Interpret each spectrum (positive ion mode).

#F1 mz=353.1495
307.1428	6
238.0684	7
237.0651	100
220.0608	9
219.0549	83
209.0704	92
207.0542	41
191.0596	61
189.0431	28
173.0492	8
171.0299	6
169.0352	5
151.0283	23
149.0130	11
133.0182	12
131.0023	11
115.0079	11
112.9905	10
Tentative formulas, best first: C12H25N4O6S+ (score 0.12, explains 97%). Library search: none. Retention time: 0.8 min.

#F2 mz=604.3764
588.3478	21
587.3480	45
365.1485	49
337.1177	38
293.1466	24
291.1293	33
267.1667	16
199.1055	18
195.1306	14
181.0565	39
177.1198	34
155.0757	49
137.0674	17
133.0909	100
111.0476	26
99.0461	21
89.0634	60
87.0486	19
Precursor loses NH3 to 587.3480. Low-mass fragments fit 99.0461 C5H7O2+. Formula: undetermined. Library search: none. Retention time: 3.3 min.

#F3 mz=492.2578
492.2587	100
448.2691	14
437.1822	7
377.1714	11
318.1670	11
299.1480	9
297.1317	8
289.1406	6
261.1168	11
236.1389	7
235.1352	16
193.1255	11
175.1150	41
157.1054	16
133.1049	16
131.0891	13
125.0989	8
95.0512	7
Precursor loses CO2 to 448.2691. Low-mass fragments fit 95.0512 C6H7O+. Formula: undetermined. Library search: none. Retention time: 4.9 min.

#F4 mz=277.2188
277.2193	64	C18H29O2+ (precursor)
215.0228	41
197.0185	63
161.1332	40	C12H17+ loss of C6H12O2
147.1169	69	C11H15+ loss of C7H14O2
135.1174	56	C10H15+ loss of C8H14O2
133.1040	69
131.0866	47	C10H11+ loss of C8H18O2
127.0165	100
121.1016	74	C9H13+ loss of C9H16O2
121.0296	63	C7H5O2+ loss of C11H24
119.0862	46	C9H11+ loss of C9H18O2
117.0715	44	C9H9+ loss of C9H20O2
109.1036	52
109.0050	84
105.0702	50	C8H9+ loss of C10H20O2
93.0714	48	C7H9+ loss of C11H20O2
91.0537	50	C7H7+ loss of C11H22O2
The ion is C18H29O2+. Confidence 0.92. Retention time: 5.2 min.

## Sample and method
Species: Homo sapiens
MS platform: maXis
Preparation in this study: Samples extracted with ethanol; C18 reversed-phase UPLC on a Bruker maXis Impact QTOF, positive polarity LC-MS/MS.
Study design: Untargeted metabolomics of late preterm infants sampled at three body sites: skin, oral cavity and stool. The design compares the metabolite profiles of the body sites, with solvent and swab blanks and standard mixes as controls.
Clinical group: healthy late preterm infant
Material: feces
Method: C18 RP-UPLC maXis Impact positive mode
Accession: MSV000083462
